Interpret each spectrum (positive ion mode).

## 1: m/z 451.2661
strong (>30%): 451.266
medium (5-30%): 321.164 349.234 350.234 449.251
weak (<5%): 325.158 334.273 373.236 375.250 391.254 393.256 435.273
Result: Tentative composition C23H40NaO7+. Observed at 5.7 min.

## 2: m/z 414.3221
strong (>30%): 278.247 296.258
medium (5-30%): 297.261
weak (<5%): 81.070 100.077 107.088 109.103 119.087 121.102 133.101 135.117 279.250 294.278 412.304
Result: Assigned ions: 296.258 C18H34NO2+, 278.247 C18H32NO+. Tentative composition C23H44NO5+. Observed at 5.7 min.

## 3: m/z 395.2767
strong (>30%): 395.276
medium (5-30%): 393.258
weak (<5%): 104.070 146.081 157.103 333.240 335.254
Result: Tentative composition C23H39O5+. This ion alone may not settle the call. Observed at 5.8 min.

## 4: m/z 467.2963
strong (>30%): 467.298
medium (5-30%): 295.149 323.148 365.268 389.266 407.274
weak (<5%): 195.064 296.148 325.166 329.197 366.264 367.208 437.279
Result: Ion C24H44NaO7+, likely [M+Na]+ of C24H44O7; structure open. Observed at 5.9 min.

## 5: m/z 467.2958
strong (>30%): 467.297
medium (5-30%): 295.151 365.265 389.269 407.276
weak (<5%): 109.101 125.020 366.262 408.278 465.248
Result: Ion C24H44NaO7+, likely [M+Na]+ of C24H44O7; structure open. Observed at 6.0 min.

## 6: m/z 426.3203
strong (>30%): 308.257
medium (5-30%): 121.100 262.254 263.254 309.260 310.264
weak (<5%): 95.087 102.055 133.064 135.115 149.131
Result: Tentative composition C24H44NO5+. A better scan would help confirm this. Observed at 6.0 min.

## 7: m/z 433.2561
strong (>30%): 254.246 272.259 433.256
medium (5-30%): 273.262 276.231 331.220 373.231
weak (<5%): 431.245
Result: The ion is C23H38NaO6+. A better scan would help confirm this. Observed at 6.1 min.

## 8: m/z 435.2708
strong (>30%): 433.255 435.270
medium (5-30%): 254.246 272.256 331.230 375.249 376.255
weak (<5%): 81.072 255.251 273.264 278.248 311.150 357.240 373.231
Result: Tentative composition C23H40NaO6+. Observed at 6.2 min.

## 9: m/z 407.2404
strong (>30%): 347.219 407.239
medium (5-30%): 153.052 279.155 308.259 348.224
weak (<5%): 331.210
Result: Tentative composition C21H36NaO6+. This ion alone may not settle the call. Observed at 6.2 min.

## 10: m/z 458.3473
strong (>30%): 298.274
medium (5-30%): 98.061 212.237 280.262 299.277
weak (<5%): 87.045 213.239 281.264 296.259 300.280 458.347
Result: Candidate ion formulas, none certain: C25H48NO6+ 0.70. Top candidate: [M+H]+ of C25H47NO6. Assuming C25H48NO6+: fragment formulas: 298.274 C18H36NO2+, 280.262 C18H34NO+, 212.237 C14H30N+, 98.061 C5H8NO+. Observed at 6.5 min.

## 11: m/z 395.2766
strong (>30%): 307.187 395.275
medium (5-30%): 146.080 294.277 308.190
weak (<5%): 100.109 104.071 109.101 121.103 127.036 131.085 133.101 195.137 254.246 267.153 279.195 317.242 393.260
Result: Tentative composition C23H39O5+. A better scan would help confirm this. Observed at 6.5 min.

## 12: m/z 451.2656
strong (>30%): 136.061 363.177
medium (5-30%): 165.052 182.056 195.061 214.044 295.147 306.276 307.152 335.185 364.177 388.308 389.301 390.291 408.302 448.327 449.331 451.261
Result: Tentative composition C23H40NaO7+. A better scan would help confirm this. Some main peaks are unassigned, so the spectrum may be mixed. Observed at 6.6 min.

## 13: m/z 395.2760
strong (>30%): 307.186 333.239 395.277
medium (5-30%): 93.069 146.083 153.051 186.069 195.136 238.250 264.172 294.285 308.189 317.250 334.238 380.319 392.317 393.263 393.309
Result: Tentative composition C23H39O5+. A better scan would help confirm this. Observed at 6.6 min.

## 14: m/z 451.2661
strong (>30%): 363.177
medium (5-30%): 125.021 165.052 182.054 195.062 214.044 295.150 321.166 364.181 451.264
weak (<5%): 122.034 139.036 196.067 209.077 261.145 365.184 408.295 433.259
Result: Ion C23H40NaO7+, likely [M+Na]+ of C23H40O7; structure open. A better scan would help confirm this. Observed at 6.7 min.

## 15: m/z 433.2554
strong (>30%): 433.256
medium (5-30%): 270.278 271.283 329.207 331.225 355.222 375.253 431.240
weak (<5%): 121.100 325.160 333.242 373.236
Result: Ion C23H38NaO6+, likely [M+Na]+ of C23H38O6; structure open. A better scan would help confirm this. Observed at 6.7 min.

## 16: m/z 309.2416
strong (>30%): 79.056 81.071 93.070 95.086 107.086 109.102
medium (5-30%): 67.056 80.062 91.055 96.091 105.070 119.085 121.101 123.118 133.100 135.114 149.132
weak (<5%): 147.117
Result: Fragments: 109.102 C8H13+, 107.086 C8H11+, 95.086 C7H11+, 93.070 C7H9+, 81.071 C6H9+, 79.056 C6H7+. Tentative composition C19H33O3+. Observed at 6.8 min.

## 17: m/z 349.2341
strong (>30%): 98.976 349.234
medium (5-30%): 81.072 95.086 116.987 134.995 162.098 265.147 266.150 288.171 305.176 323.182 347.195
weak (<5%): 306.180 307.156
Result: The ion is C19H34NaO4+. This ion alone may not settle the call. Observed at 6.8 min.

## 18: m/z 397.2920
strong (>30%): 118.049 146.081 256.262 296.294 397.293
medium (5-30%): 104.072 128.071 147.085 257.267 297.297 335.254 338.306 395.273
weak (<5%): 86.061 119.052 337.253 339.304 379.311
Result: Small ions: 146.081 C6H12NO3+, 118.049 C4H8NO3+, 104.072 C4H10NO2+. Observed at 6.8 min.

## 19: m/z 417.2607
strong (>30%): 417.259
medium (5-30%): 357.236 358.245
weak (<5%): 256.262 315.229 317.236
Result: The ion is C23H38NaO5+. A better scan would help confirm this. Observed at 6.9 min.

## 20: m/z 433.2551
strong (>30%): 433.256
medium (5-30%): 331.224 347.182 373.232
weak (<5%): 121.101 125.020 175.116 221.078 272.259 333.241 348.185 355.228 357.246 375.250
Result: Fragment formulas: 373.232 C21H34NaO4+, 221.078 C10H14NaO4+, 125.020 C4H6NaO3+. Tentative composition C23H38NaO6+. Observed at 6.9 min.
Ranked candidates for C23H38O6 [M+Na]+: COC1CCC2(C)OCC(C)C3CC(C)C(OC(C)=O)C4C(CC1(C)O)OC2C34, p=0.13; none of these, p=0.87

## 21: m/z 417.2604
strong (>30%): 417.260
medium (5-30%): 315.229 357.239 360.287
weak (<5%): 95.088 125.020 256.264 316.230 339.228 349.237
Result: The ion is C23H38NaO5+. A better scan would help confirm this. Observed at 6.9 min.
Ranked candidates for C23H38O5 [M+Na]+: CC(=O)OC1CC2C3CCC4CC(O)C(O)CC4(C)C3CCC2(C)C1C(C)O, p=0.06; COC(=O)CC(C)CCC1(C)C(C)CCC2(C)C(CO)=CC(OC(C)=O)CC21 (in silico), p=0.05; none of these, p=0.89

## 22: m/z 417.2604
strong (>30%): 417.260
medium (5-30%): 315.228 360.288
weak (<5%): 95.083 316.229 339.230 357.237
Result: Ion C23H38NaO5+, likely [M+Na]+ of C23H38O5; structure open. A better scan would help confirm this. Observed at 6.9 min.

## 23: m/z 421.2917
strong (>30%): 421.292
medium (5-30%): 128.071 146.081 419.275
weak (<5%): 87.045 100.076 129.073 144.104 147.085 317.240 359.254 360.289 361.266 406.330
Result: Candidate ion formulas, none certain: C20H41N2O7+ 0.14. Small ions: 146.081 C6H12NO3+, 87.045 C4H7O2+. Observed at 7.0 min.

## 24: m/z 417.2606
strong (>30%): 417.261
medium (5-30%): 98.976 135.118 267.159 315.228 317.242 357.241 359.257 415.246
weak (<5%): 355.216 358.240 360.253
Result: Tentative composition C23H38NaO5+. Observed at 7.0 min.

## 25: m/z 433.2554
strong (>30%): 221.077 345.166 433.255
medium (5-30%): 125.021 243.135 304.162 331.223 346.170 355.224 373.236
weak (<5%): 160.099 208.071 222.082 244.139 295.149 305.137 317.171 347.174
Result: Ion C23H38NaO6+, likely [M+Na]+ of C23H38O6; structure open. A better scan would help confirm this. Observed at 7.0 min.

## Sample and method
Source given for the study: food metagenome
MS platform: maXis
Extract: ethanol-water
Material: food
Method: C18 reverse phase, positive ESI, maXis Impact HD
Dataset: GFOP - Food - Plate1-26;28
